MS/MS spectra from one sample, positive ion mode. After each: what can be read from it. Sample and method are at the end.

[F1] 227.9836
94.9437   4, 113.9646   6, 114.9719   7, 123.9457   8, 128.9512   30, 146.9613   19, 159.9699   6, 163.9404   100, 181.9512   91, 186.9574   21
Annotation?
Likely inorganic or metal-containing ion. Elutes at 758 s.

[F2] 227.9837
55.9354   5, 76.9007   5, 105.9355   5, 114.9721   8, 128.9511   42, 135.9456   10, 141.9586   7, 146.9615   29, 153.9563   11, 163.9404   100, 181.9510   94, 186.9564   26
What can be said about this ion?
Likely inorganic or metal-containing ion. Elutes at 771 s.

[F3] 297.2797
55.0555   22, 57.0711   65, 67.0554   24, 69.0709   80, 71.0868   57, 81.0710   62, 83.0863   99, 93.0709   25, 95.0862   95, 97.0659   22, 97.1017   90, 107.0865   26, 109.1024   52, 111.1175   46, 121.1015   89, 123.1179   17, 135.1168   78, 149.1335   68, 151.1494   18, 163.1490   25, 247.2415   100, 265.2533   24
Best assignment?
Ion formula C19H37O2+; adduct and structure open. Class: Fatty Acyls. Elutes at 780 s.
Peak assignments: 265.2533 C18H33O+; 163.1490 C12H19+; 151.1494 C11H19+; 149.1335 C11H17+; 135.1168 C10H15+; 123.1179 C9H15+; 121.1015 C9H13+; 111.1175 C8H15+; 109.1024 C8H13+; 107.0865 C8H11+; 97.1017 C7H13+; 97.0659 C6H9O+; 95.0862 C7H11+; 93.0709 C7H9+; 83.0863 C6H11+; 81.0710 C6H9+; 71.0868 C5H11+; 69.0709 C5H9+; 67.0554 C5H7+; 57.0711 C4H9+; 55.0555 C4H7+

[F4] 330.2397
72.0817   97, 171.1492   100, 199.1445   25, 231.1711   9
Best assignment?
Ion formula C16H32N3O4+; adduct and structure open. Elutes at 762 s.
Peak assignments: 231.1711 C11H23N2O3+; 199.1445 C10H19N2O2+; 72.0817 C4H10N+

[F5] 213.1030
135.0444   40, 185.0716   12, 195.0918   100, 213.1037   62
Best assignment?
Ion formula probably C13H13N2O+. This scan alone may not settle the call. Elutes at 761 s.

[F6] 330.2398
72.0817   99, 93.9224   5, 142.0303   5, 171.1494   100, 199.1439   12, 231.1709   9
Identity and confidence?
C16H32N3O4+; most likely C16H31N3O4 as [M+H]+. No structure assigned. Elutes at 764 s.
Candidates for C16H31N3O4 [M+H]+, with the chance of each: Val-Val-Leu, CC(C)CC(NC(=O)C(NC(=O)C(N)C(C)C)C(C)C)C(=O)O: 0.29; Val-Val-Ile, CCC(C)C(NC(=O)C(NC(=O)C(N)C(C)C)C(C)C)C(=O)O: 0.18; something else: 0.53
Peak assignments: 231.1709 C11H23N2O3+; 171.1494 C9H19N2O+; 72.0817 C4H10N+

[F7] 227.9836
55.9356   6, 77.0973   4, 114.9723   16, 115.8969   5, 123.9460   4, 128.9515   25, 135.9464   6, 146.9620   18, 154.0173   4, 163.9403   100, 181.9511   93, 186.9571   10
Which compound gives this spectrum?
Likely inorganic or metal-containing ion. Elutes at 761 s.

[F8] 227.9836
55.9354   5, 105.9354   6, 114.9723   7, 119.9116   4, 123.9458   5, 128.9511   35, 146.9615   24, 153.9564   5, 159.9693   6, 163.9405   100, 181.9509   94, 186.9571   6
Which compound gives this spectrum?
Likely inorganic or metal-containing ion. Elutes at 764 s.

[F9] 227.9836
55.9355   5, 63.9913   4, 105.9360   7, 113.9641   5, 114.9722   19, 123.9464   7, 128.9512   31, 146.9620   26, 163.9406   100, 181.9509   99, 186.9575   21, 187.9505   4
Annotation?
Likely inorganic or metal-containing ion. Elutes at 763 s.

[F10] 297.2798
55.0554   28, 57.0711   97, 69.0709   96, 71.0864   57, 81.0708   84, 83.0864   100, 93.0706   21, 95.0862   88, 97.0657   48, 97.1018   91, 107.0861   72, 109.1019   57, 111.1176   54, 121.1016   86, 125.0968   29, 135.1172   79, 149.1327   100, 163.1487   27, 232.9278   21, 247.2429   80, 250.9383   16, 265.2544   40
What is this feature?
Tentatively the lipid FA 18:1 methyl ester (C19H36O2, [M+H]+). Elutes at 768 s.
Peak assignments: 265.2544 C18H33O+; 247.2429 C18H31+; 163.1487 C12H19+; 149.1327 C11H17+; 135.1172 C10H15+; 125.0968 C8H13O+; 121.1016 C9H13+; 111.1176 C8H15+; 109.1019 C8H13+; 107.0861 C8H11+; 97.1018 C7H13+; 97.0657 C6H9O+; 95.0862 C7H11+; 93.0706 C7H9+; 83.0864 C6H11+; 81.0708 C6H9+; 71.0864 C5H11+; 69.0709 C5H9+; 57.0711 C4H9+; 55.0554 C4H7+

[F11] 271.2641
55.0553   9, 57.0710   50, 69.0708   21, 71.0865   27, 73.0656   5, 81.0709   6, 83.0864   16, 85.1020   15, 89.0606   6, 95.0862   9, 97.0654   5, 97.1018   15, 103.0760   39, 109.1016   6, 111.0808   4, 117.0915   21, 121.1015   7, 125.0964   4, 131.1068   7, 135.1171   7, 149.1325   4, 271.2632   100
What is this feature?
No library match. No formula scored well. By mass alone: 117.0915 C6H13O2+, 103.0760 C5H11O2+, 97.1018 C7H13+, 89.0606 C4H9O2+, 85.1020 C6H13+, 83.0864 C6H11+, 73.0656 C4H9O+, 71.0865 C5H11+, 69.0708 C5H9+. Elutes at 767 s.

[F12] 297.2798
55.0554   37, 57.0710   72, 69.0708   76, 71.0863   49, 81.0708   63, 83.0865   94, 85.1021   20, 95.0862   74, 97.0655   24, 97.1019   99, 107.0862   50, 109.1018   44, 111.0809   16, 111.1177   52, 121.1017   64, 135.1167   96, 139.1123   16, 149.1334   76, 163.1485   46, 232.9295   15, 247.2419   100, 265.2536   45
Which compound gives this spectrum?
Ion formula C19H37O2+; adduct and structure open. Class: Fatty Acyls. Elutes at 761 s.
Peak assignments: 265.2536 C18H33O+; 163.1485 C12H19+; 149.1334 C11H17+; 139.1123 C9H15O+; 135.1167 C10H15+; 121.1017 C9H13+; 111.1177 C8H15+; 111.0809 C7H11O+; 109.1018 C8H13+; 107.0862 C8H11+; 97.1019 C7H13+; 97.0655 C6H9O+; 95.0862 C7H11+; 85.1021 C6H13+; 83.0865 C6H11+; 81.0708 C6H9+; 71.0863 C5H11+; 69.0708 C5H9+; 57.0710 C4H9+; 55.0554 C4H7+

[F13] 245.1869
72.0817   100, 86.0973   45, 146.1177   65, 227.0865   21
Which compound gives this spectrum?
[M+H]+ of C12H24N2O3; a weak lead is Isoleucylisoleucine, CCC(C)C(N)C(=O)NC(C(=O)O)C(C)CC or something close to it. Class: Carboxylic acids and derivatives. Elutes at 764 s.
Peak assignments: 146.1177 C7H16NO2+; 86.0973 C5H12N+; 72.0817 C4H10N+

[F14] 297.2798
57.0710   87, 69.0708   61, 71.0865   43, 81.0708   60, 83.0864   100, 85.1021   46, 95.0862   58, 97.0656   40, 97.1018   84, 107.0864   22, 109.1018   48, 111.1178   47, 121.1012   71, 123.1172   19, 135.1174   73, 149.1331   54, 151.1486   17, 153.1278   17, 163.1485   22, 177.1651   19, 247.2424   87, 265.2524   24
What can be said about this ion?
Tentatively the lipid FA 18:1 methyl ester (C19H36O2, [M+H]+). Elutes at 759 s.
Peak assignments: 163.1485 C12H19+; 153.1278 C10H17O+; 151.1486 C11H19+; 149.1331 C11H17+; 135.1174 C10H15+; 123.1172 C9H15+; 121.1012 C9H13+; 111.1178 C8H15+; 109.1018 C8H13+; 107.0864 C8H11+; 97.1018 C7H13+; 97.0656 C6H9O+; 95.0862 C7H11+; 85.1021 C6H13+; 83.0864 C6H11+; 81.0708 C6H9+; 71.0865 C5H11+; 69.0708 C5H9+; 57.0710 C4H9+

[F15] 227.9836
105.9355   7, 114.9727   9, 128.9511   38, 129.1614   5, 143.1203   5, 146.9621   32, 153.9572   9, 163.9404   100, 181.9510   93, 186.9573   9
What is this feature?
Likely inorganic or metal-containing ion. Elutes at 780 s.

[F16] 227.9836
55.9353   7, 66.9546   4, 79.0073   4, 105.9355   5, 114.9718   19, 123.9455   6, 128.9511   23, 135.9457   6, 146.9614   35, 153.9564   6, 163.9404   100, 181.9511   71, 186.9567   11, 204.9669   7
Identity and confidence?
Likely inorganic or metal-containing ion. Elutes at 778 s.

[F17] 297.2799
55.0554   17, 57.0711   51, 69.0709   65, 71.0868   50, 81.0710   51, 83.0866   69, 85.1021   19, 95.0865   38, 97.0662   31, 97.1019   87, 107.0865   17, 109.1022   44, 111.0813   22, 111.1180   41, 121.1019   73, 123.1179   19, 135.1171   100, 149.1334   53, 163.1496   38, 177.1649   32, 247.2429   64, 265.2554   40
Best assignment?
Tentatively the lipid FA 18:1 methyl ester (C19H36O2, [M+H]+). Elutes at 765 s.
Peak assignments: 247.2429 C18H31+; 163.1496 C12H19+; 149.1334 C11H17+; 135.1171 C10H15+; 123.1179 C9H15+; 121.1019 C9H13+; 111.1180 C8H15+; 111.0813 C7H11O+; 109.1022 C8H13+; 107.0865 C8H11+; 97.1019 C7H13+; 97.0662 C6H9O+; 95.0865 C7H11+; 85.1021 C6H13+; 83.0866 C6H11+; 81.0710 C6H9+; 71.0868 C5H11+; 69.0709 C5H9+; 57.0711 C4H9+; 55.0554 C4H7+

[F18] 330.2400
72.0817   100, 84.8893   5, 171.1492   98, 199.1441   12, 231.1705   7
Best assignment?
Ion formula C16H32N3O4+; adduct and structure open. This scan alone may not settle the call. Elutes at 761 s.

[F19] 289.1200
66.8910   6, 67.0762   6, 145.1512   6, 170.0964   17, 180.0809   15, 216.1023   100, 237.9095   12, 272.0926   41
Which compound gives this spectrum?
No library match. Formula candidates: C15H17N2O4+ 0.93. The first would be C15H16N2O4 as [M+H]+. If C15H17N2O4+: main product ions: 272.0926 C15H14NO4+, 216.1023 C13H14NO2+, 180.0809 C13H10N+. Elutes at 773 s.

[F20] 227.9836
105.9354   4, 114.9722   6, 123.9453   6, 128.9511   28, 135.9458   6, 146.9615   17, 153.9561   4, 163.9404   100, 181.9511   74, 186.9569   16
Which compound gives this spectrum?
Likely inorganic or metal-containing ion. Elutes at 760 s.

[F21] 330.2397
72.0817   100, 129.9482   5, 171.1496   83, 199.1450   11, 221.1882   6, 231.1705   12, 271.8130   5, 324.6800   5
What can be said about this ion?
C16H32N3O4+; most likely C16H31N3O4 as [M+H]+. No structure assigned. Elutes at 759 s.
Candidates for C16H31N3O4 [M+H]+, with the chance of each: Val-Val-Leu, CC(C)CC(NC(=O)C(NC(=O)C(N)C(C)C)C(C)C)C(=O)O: 0.29; Val-Val-Ile, CCC(C)C(NC(=O)C(NC(=O)C(N)C(C)C)C(C)C)C(=O)O: 0.18; something else: 0.53
Peak assignments: 221.1882 C10H25N2O3+; 199.1450 C10H19N2O2+; 171.1496 C9H19N2O+; 72.0817 C4H10N+

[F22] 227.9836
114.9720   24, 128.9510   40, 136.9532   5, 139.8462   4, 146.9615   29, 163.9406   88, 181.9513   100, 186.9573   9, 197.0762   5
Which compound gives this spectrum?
Likely inorganic or metal-containing ion. Elutes at 769 s.

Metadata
Species: Streptomyces coelicolor
Mass spectrometer: Diones UltiMate 3000
Preparation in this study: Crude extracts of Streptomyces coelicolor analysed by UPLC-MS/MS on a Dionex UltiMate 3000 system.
Study design: UPLC-MS/MS of crude extracts from Streptomyces coelicolor strains, apparently including mutants named actAB, soxR and 511, 145.
Title: Streptomyces data August 2019
